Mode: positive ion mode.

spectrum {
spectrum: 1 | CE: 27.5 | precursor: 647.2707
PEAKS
[69.0706,0.062] [C5H9+]
[94.0656,0.097] [C6H8N+]
[122.0603,0.296] [C7H8NO+]
[140.0706,0.456] [C7H10NO2+]
[146.0601,0.170] [C9H8NO+]
[172.0393,0.261] [C10H6NO2+]
[174.0550,0.243] [C10H8NO2+]
[176.0705,0.140] [C10H10NO2+]
[204.0656,0.458] [C11H10NO3+]
[206.0813,0.162] [C11H12NO3+]
[243.1129,0.171] [C14H15N2O2+]
[283.1075,0.083] [C16H15N2O3+]
[285.1231,0.181] [C16H17N2O3+]
[303.1338,0.464] [C16H19N2O4+]
[313.1181,0.452] [C17H17N2O4+]
[331.1297,0.105] [C17H19N2O5+]
[345.1449,0.267] [C18H21N2O5+]
[346.1549,0.077] [C21H20N3O2+]
[360.1712,0.064] [C22H22N3O2+]
[372.1332,0.098]
[386.1499,0.136] [C23H20N3O3+]
[387.1576,0.115] [C23H21N3O3+•]
[388.1656,0.100] [C23H22N3O3+]
[406.1766,0.086] [C23H24N3O4+]
[414.1442,0.098] [C24H20N3O4+]
[415.1529,0.231] [C24H21N3O4+•]
[416.1604,0.301] [C24H22N3O4+]
[430.1778,0.065] [C25H24N3O4+]
[433.1629,0.063]
[434.1702,0.074] [C24H24N3O5+]
[446.1712,0.094] [C25H24N3O5+]
[474.1659,0.397] [C26H24N3O6+]
[475.1736,0.185] [C26H25N3O6+•]
[476.1823,0.104] [C26H26N3O6+]
[597.2346,0.091] [C33H33N4O7+]
[615.2446,1.000] [C33H35N4O8+]
}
C34H39N4O9+; most likely C34H38N4O9 as [M+H]+. No structure assigned. Likely class: Tetrapyrroles and derivatives. (p = 0.79).
Candidates for C34H38N4O9 [M+H]+, with the chance of each: 15% COC(=O)C1C(=O)c2c([nH]c(Cc3[nH]c(C=O)c(C)c3CCO)c2C)C1c1[nH]c(C=C2NC(=O)C(CO)=C2C)c(C)c1CCC(=O)O (in silico); 85% none of these

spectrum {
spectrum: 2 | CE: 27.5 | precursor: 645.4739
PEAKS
[55.0551,0.507] [C4H7+]
[57.0344,0.155] [C3H5O+]
[57.0708,0.354] [C4H9+]
[59.0500,0.180] [C3H7O+]
[67.0551,0.831] [C5H7+]
[69.0707,0.337] [C5H9+]
[71.0863,0.362] [C5H11+]
[79.0549,0.696] [C6H7+]
[81.0706,0.814] [C6H9+]
[83.0862,0.336] [C6H11+]
[85.1019,0.274] [C6H13+]
[91.0548,0.488] [C7H7+]
[93.0705,0.799] [C7H9+]
[95.0497,0.650] [C6H7O+]
[95.0861,0.534] [C7H11+]
[97.1017,0.178] [C7H13+]
[105.0703,0.355] [C8H9+]
[107.0860,0.503] [C8H11+]
[109.1016,0.251] [C8H13+]
[117.0703,0.163] [C9H9+]
[119.0859,0.290] [C9H11+]
[121.1014,0.339] [C9H13+]
[131.0857,0.212] [C10H11+]
[133.1014,0.192] [C10H13+]
[135.1169,0.175] [C10H15+]
[145.1015,0.225] [C11H13+]
[149.0963,0.233] [C10H13O+]
[159.1174,0.151] [C12H15+]
[163.1117,0.255] [C11H15O+]
[189.1119,0.167] [C9H17O4+]
[223.1328,0.460] [C13H19O3+]
[275.2006,0.650] [C18H27O2+]
[293.2112,0.404] [C18H29O3+]
[335.2581,1.000] [C21H35O3+]
[367.2487,0.301] [C21H35O5+]
[627.4617,0.474] [C39H63O6+]
}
Tentative composition C39H65O7+.

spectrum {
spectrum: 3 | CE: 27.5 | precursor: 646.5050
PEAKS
[55.0551,0.420] [C4H7+]
[67.0551,0.806] [C5H7+]
[69.0708,0.413] [C5H9+]
[79.0550,0.945] [C6H7+]
[81.0707,0.917] [C6H9+]
[82.0741,0.172]
[91.0550,0.713] [C7H7+]
[93.0706,1.000] [C7H9+]
[95.0496,0.152] [C6H7O+]
[95.0861,0.706] [C7H11+]
[102.9288,0.158]
[105.0705,0.451] [C8H9+]
[107.0862,0.472] [C8H11+]
[109.1015,0.545] [C8H13+]
[117.0703,0.188] [C9H9+]
[119.0861,0.677] [C9H11+]
[121.1014,0.555] [C9H13+]
[123.1171,0.227] [C9H15+]
[131.0860,0.418] [C10H11+]
[133.1016,0.399] [C10H13+]
[135.1171,0.387] [C10H15+]
[145.1010,0.285] [C11H13+]
[147.1168,0.342] [C11H15+]
[149.1320,0.212] [C11H17+]
[149.8712,0.151]
[161.1329,0.152] [C12H17+]
[173.1330,0.170] [C13H17+]
[259.2061,0.567] [C18H27O+]
[324.3234,0.165]
[333.2432,0.239] [C21H33O3+]
[335.2582,0.421] [C21H35O3+]
[489.9119,0.164]
[542.8682,0.164]
[563.7606,0.160]
}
Tentative composition C39H68NO6+.

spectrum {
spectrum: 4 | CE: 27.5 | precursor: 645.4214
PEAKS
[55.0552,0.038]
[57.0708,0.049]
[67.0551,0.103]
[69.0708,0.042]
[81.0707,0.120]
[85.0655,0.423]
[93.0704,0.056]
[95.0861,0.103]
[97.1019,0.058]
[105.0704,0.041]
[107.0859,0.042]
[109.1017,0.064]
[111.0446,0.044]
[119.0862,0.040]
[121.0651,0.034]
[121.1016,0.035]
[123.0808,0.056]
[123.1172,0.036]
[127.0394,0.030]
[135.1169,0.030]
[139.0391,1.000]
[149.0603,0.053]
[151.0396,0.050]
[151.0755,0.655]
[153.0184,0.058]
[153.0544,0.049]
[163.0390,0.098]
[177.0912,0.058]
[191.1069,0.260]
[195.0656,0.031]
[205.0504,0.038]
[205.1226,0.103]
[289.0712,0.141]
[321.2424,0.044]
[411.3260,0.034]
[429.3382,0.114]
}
Small ions: 139.0391 C7H7O3+, 123.0808 C8H11O+, 109.1017 C8H13+, 95.0861 C7H11+, 93.0704 C7H9+. No confident formula. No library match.

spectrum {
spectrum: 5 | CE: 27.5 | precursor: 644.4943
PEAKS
[55.0550,0.036]
[57.0708,0.821] [C4H9+]
[59.0501,0.138] [C3H7O+]
[67.0551,0.044] [C5H7+]
[69.0706,0.027]
[71.0864,0.601] [C5H11+]
[73.0656,0.024]
[79.0549,0.038]
[81.0705,0.032]
[85.1019,0.457] [C6H13+]
[87.0447,0.115] [C4H7O2+]
[89.0603,1.000] [C4H9O2+]
[91.0546,0.021]
[93.0704,0.032]
[97.1015,0.026]
[99.1174,0.076] [C7H15+]
[103.0759,0.091] [C5H11O2+]
[113.1329,0.034]
[117.0913,0.038]
[131.0706,0.046] [C6H11O3+]
[133.0861,0.757] [C6H13O3+]
[155.1793,0.057] [C11H23+]
[175.0967,0.047] [C8H15O4+]
[177.1123,0.302] [C8H17O4+]
[213.2218,0.043] [C14H29O+]
[219.1226,0.020]
[221.1387,0.057] [C10H21O5+]
[257.2477,0.040] [C16H33O2+]
[265.1657,0.020]
[327.2023,0.021]
[371.2285,0.030]
[415.2538,0.111] [C18H39O10+]
}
Tentatively CCCCCCCCCCCCOCCOCCOCCOCCOCCOCCOCCOCCOCCOCCO or a related isomer (C32H66O11, [M+NH4]+). Likely class: Organooxygen compounds. (p = 0.52).
Candidates for C32H66O11 [M+NH4]+, with the chance of each: 52% CCCCCCCCCCCCOCCOCCOCCOCCOCCOCCOCCOCCOCCOCCO; 48% none of these

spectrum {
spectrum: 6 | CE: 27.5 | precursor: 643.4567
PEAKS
[55.0187,0.090] [C3H3O+]
[55.0552,0.221] [C4H7+]
[57.0344,0.224] [C3H5O+]
[67.0551,0.811] [C5H7+]
[69.0707,0.148] [C5H9+]
[79.0550,0.514] [C6H7+]
[81.0706,0.598] [C6H9+]
[85.0654,0.099] [C5H9O+]
[91.0549,0.355] [C7H7+]
[93.0705,0.485] [C7H9+]
[95.0497,0.533] [C6H7O+]
[95.0862,0.364] [C7H11+]
[105.0704,0.267] [C8H9+]
[107.0497,0.106] [C7H7O+]
[107.0860,0.262] [C8H11+]
[109.0652,0.643] [C7H9O+]
[109.1015,0.129] [C8H13+]
[113.0601,0.342] [C6H9O2+]
[117.0702,0.156] [C9H9+]
[119.0858,0.207] [C9H11+]
[121.1015,0.167] [C9H13+]
[129.0703,0.081] [C10H9+]
[131.0858,0.200] [C10H11+]
[133.1013,0.137] [C10H13+]
[135.0806,0.447] [C9H11O+]
[135.1169,0.140] [C10H15+]
[143.0857,0.097] [C11H11+]
[145.1012,0.162] [C11H13+]
[157.1012,0.093] [C12H13+]
[159.1168,0.100] [C12H15+]
[217.1589,0.160] [C15H21O+]
[273.1851,0.407] [C18H25O2+]
[291.1955,1.000] [C18H27O3+]
[335.2582,0.694] [C21H35O3+]
[365.2327,0.095] [C21H33O5+]
[625.4480,0.285] [C39H61O6+]
}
Tentative composition C39H63O7+. (p = 0.89).

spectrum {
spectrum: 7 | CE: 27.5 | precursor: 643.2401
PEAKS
[55.0551,0.042] [C4H7+]
[67.0551,0.092] [C5H7+]
[69.0707,0.038]
[79.0550,0.084] [C6H7+]
[81.0706,0.100] [C6H9+]
[91.0548,0.082] [C7H7+]
[93.0704,0.080] [C7H9+]
[95.0861,0.065] [C7H11+]
[105.0703,0.073] [C8H9+]
[107.0859,0.051] [C8H11+]
[119.0858,0.052] [C9H11+]
[121.1017,0.030]
[131.0854,0.038]
[133.1013,0.039]
[147.1166,0.029]
[275.2008,0.041] [C18H27O2+]
[411.1445,0.050]
[412.1529,0.027]
[425.1619,0.093] [C25H21N4O3+]
[426.1691,0.051]
[439.1344,0.064] [C31H19O3+]
[440.1919,0.028]
[441.1932,0.212] [C26H25N4O3+]
[453.1524,0.079]
[467.1722,0.188]
[468.1780,0.089]
[469.1881,0.102] [C27H25N4O4+]
[481.1472,0.107] [C24H23N3O8+•]
[482.1532,0.029]
[495.1586,0.028]
[496.1713,0.144] [C25H26N3O8+]
[555.2244,0.187] [C31H31N4O6+]
[583.2192,1.000] [C32H31N4O7+]
[584.2223,0.053]
[615.2460,0.075] [C33H35N4O8+]
[643.2383,0.273] [C34H35N4O9+ precursor]
}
Tentative composition C34H35N4O9+. (p = 0.81).

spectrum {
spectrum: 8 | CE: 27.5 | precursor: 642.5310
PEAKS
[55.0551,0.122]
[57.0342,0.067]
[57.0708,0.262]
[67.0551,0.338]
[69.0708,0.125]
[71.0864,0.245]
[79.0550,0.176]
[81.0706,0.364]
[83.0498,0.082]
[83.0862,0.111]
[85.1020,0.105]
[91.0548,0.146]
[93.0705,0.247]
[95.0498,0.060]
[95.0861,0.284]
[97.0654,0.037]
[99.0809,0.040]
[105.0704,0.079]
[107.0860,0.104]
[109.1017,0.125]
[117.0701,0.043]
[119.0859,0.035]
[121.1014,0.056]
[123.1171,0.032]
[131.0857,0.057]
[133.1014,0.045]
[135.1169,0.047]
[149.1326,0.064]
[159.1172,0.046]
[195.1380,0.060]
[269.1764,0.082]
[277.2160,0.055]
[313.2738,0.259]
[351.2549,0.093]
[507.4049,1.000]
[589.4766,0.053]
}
Small ions: 149.1326 C11H17+, 131.0857 C10H11+, 121.1014 C9H13+, 109.1017 C8H13+, 107.0860 C8H11+, 105.0704 C8H9+, 95.0861 C7H11+, 95.0498 C6H7O+, 91.0548 C7H7+. No confident formula. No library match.

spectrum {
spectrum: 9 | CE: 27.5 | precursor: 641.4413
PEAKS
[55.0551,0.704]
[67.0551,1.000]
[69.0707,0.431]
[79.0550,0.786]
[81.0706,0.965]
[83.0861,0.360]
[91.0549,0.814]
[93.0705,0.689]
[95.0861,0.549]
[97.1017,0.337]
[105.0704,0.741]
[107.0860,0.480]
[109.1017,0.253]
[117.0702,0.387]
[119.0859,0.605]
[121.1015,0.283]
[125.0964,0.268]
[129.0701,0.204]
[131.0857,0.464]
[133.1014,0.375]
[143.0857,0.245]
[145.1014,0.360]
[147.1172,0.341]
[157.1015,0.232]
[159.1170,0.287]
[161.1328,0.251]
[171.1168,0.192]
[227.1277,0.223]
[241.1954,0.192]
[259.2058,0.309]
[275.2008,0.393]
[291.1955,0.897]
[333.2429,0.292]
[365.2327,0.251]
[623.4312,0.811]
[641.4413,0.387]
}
Losses from the precursor: H2O to 623.4312. Small ions: 171.1168 C13H15+, 161.1328 C12H17+, 159.1170 C12H15+, 157.1015 C12H13+, 147.1172 C11H15+, 145.1014 C11H13+, 143.0857 C11H11+, 133.1014 C10H13+, 131.0857 C10H11+, 129.0701 C10H9+, 125.0964 C8H13O+, 121.1015 C9H13+, 119.0859 C9H11+, 117.0702 C9H9+, 109.1017 C8H13+, 107.0860 C8H11+, 105.0704 C8H9+, 97.1017 C7H13+, 95.0861 C7H11+, 93.0705 C7H9+, 83.0861 C6H11+. No confident formula. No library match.

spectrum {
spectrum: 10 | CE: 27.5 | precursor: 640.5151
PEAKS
[55.0187,0.034]
[55.0551,0.260] [C4H7+]
[57.0344,0.049] [C3H5O+]
[57.0708,0.136] [C4H9+]
[67.0551,0.219] [C5H7+]
[69.0707,0.082] [C5H9+]
[71.0863,0.098] [C5H11+]
[79.0550,0.228] [C6H7+]
[81.0706,0.170] [C6H9+]
[83.0500,0.038]
[83.0862,0.157] [C6H11+]
[85.1019,0.059] [C6H13+]
[91.0548,0.089] [C7H7+]
[93.0705,0.099] [C7H9+]
[95.0861,0.109] [C7H11+]
[97.1018,0.310] [C7H13+]
[105.0703,0.107] [C8H9+]
[107.0860,0.270] [C8H11+]
[109.1016,0.082] [C8H13+]
[117.0704,0.032]
[119.0858,0.044] [C9H11+]
[125.0964,0.305] [C8H13O+]
[131.0857,0.041] [C10H11+]
[133.1012,0.046] [C10H13+]
[135.0806,0.037]
[145.1011,0.076] [C11H13+]
[147.1170,0.037]
[149.0960,0.029]
[189.1123,0.159] [C9H17O4+]
[227.1279,1.000] [C12H19O4+]
[257.1899,0.070] [C18H25O+]
[275.2006,0.200] [C18H27O2+]
[313.2737,0.291] [C19H37O3+]
[349.2373,0.193] [C21H33O4+]
[483.3689,0.090] [C28H51O6+]
[587.4675,0.176] [C37H63O5+]
}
Tentative composition C37H70NO7+.

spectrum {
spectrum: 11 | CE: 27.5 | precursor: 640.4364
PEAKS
[55.0550,0.201] [C4H7+]
[57.0707,0.196] [C4H9+]
[67.0552,0.319] [C5H7+]
[69.0706,0.265] [C5H9+]
[79.0549,0.341] [C6H7+]
[81.0707,0.626] [C6H9+]
[91.0549,0.626] [C7H7+]
[93.0705,0.662] [C7H9+]
[95.0495,0.235] [C6H7O+]
[95.0861,0.327] [C7H11+]
[105.0704,1.000] [C8H9+]
[107.0861,0.479] [C8H11+]
[109.1017,0.274] [C8H13+]
[117.0701,0.223] [C9H9+]
[119.0858,0.932] [C9H11+]
[121.1013,0.558] [C9H13+]
[129.0700,0.186] [C10H9+]
[131.0857,0.414] [C10H11+]
[133.1013,0.784] [C10H13+]
[135.1170,0.228] [C10H15+]
[143.0858,0.390] [C11H11+]
[145.1014,0.886] [C11H13+]
[147.1170,0.300] [C11H15+]
[156.0934,0.167] [C12H12+•]
[157.1014,0.469] [C12H13+]
[159.1172,0.288] [C12H15+]
[169.1013,0.213] [C13H13+]
[171.1171,0.282] [C13H15+]
[173.1329,0.261] [C13H17+]
[175.1480,0.189] [C13H19+]
[183.1167,0.215] [C14H15+]
[195.1170,0.193] [C15H15+]
[197.1326,0.224] [C15H17+]
[209.1332,0.167] [C16H17+]
[480.2473,0.196]
[568.4236,0.220]
}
Tentative composition C42H58NO4+. (p = 0.72).

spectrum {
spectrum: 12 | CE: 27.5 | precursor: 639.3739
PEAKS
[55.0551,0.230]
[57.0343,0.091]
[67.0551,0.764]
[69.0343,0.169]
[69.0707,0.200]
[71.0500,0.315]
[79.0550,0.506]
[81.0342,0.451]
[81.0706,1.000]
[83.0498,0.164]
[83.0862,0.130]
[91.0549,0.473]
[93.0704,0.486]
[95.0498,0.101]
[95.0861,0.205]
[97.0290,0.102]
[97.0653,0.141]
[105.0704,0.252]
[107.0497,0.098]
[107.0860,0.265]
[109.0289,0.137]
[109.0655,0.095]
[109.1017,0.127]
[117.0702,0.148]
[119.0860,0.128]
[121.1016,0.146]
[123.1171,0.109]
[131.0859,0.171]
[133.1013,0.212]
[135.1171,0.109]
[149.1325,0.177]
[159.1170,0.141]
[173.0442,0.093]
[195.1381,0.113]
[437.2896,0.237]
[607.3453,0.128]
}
Small ions: 159.1170 C12H15+, 149.1325 C11H17+, 135.1171 C10H15+, 133.1013 C10H13+, 131.0859 C10H11+, 123.1171 C9H15+, 121.1016 C9H13+, 119.0860 C9H11+, 117.0702 C9H9+, 109.1017 C8H13+, 109.0289 C6H5O2+, 107.0860 C8H11+, 107.0497 C7H7O+, 105.0704 C8H9+, 97.0653 C6H9O+, 97.0290 C5H5O2+, 95.0861 C7H11+, 95.0498 C6H7O+, 93.0704 C7H9+, 83.0862 C6H11+. No confident formula. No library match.

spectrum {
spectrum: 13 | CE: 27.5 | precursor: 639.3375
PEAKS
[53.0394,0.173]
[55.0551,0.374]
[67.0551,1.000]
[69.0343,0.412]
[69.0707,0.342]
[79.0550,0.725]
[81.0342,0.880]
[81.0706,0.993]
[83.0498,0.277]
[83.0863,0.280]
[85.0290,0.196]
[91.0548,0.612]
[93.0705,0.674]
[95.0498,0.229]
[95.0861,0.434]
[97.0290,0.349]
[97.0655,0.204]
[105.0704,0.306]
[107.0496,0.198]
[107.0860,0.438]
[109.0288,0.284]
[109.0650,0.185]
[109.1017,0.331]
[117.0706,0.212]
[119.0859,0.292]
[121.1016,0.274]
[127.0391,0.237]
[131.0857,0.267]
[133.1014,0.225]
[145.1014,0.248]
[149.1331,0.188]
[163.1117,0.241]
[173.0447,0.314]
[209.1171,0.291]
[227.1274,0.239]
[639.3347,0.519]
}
Small ions: 173.0447 C7H9O5+, 163.1117 C11H15O+, 149.1331 C11H17+, 145.1014 C11H13+, 133.1014 C10H13+, 131.0857 C10H11+, 127.0391 C6H7O3+, 121.1016 C9H13+, 119.0859 C9H11+, 109.1017 C8H13+, 109.0650 C7H9O+, 109.0288 C6H5O2+, 107.0860 C8H11+, 107.0496 C7H7O+, 105.0704 C8H9+, 97.0290 C5H5O2+, 95.0861 C7H11+, 95.0498 C6H7O+, 93.0705 C7H9+, 91.0548 C7H7+, 85.0290 C4H5O2+. No confident formula. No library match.

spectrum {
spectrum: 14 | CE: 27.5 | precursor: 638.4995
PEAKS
[55.0186,0.059] [C3H3O+]
[55.0552,0.230] [C4H7+]
[57.0344,0.067] [C3H5O+]
[57.0708,0.353] [C4H9+]
[67.0552,0.347] [C5H7+]
[69.0343,0.066] [C4H5O+]
[69.0706,0.290] [C5H9+]
[71.0864,0.217] [C5H11+]
[79.0549,0.226] [C6H7+]
[81.0340,0.062] [C5H5O+]
[81.0707,0.363] [C6H9+]
[83.0862,0.125] [C6H11+]
[85.1016,0.101] [C6H13+]
[91.0548,0.239] [C7H7+]
[93.0706,0.177] [C7H9+]
[95.0861,0.245] [C7H11+]
[97.0288,0.055] [C5H5O2+]
[97.1016,0.143] [C7H13+]
[105.0703,0.168] [C8H9+]
[107.0859,0.126] [C8H11+]
[109.1019,0.202] [C8H13+]
[117.0701,0.097] [C9H9+]
[119.0856,0.153] [C9H11+]
[131.0856,0.064] [C10H11+]
[133.1012,0.134] [C10H13+]
[143.0858,0.054] [C11H11+]
[145.1011,0.082] [C11H13+]
[147.0805,0.058] [C10H11O+]
[223.1328,0.163] [C13H19O3+]
[227.1282,0.056] [C12H19O4+]
[253.1437,0.153] [C14H21O4+]
[273.1851,0.189] [C18H25O2+]
[291.1955,1.000] [C18H27O3+]
[313.2737,0.783] [C19H37O3+]
[365.2328,0.335] [C21H33O5+]
[603.4629,0.424] [C37H63O6+]
}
Tentative composition C37H68NO7+.

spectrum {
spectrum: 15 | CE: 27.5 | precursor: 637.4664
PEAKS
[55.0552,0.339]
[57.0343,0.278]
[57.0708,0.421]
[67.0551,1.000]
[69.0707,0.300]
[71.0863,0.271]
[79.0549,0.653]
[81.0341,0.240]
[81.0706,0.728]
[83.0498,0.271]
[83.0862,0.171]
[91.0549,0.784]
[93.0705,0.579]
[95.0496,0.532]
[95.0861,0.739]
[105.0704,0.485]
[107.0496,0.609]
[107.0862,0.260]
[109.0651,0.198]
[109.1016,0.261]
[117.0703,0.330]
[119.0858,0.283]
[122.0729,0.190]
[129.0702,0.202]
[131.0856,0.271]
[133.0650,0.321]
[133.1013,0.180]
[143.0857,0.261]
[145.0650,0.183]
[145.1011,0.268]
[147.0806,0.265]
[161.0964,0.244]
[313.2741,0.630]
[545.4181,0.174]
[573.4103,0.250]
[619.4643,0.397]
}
Small ions: 145.1011 C11H13+, 143.0857 C11H11+, 133.1013 C10H13+, 131.0856 C10H11+, 129.0702 C10H9+, 119.0858 C9H11+, 117.0703 C9H9+, 109.1016 C8H13+, 109.0651 C7H9O+, 107.0862 C8H11+, 107.0496 C7H7O+, 105.0704 C8H9+, 95.0861 C7H11+, 95.0496 C6H7O+, 93.0705 C7H9+, 83.0498 C5H7O+, 81.0341 C5H5O+. No confident formula. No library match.

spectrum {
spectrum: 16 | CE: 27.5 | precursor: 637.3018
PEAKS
[55.0551,0.021] [C4H7+]
[57.0708,0.022] [C4H9+]
[67.0551,0.039] [C5H7+]
[69.0707,0.022] [C5H9+]
[71.0864,0.016] [C5H11+]
[79.0550,0.023] [C6H7+]
[81.0707,0.034] [C6H9+]
[83.0863,0.012] [C6H11+]
[93.0706,0.018] [C7H9+]
[95.0862,0.033] [C7H11+]
[105.0702,0.012] [C8H9+]
[107.0859,0.015] [C8H11+]
[131.0860,0.012] [C10H11+]
[209.1079,0.017] [C14H13N2+]
[223.1236,0.020] [C15H15N2+]
[224.1311,0.015] [C15H16N2+•]
[237.1379,0.022]
[313.2741,0.015]
[419.1860,0.018]
[432.1952,0.015]
[433.2023,0.020]
[447.2248,0.016] [C22H31N4O6+]
[448.2269,0.020] [C31H30NO2+]
[459.2220,0.027]
[461.1946,0.021] [C26H27N3O5+•]
[475.2159,0.038] [C35H27N2+]
[476.2230,0.105] [C32H30NO3+]
[519.2416,0.020] [C34H33NO4+•]
[531.2415,0.014]
[545.2578,0.013] [C36H35NO4+•]
[547.2386,0.032]
[562.2597,0.089] [C36H36NO5+]
[563.2662,0.033] [C34H35N4O4+]
[577.2802,0.037] [C35H37N4O4+]
[622.2799,0.025] [C36H38N4O6+•]
[637.3024,1.000] [C37H41N4O6+ precursor]
}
C37H41N4O6+; most likely C37H40N4O6 as [M+H]+. No structure assigned. Likely class: Tetrapyrroles and derivatives. (p = 0.84).

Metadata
Study organism: Calliandra haematocephala
Mass spectrometer: Q Exactive
Data set: Reference metabolome of Calliandra haematocephala, several tissues, redundant spectra removed
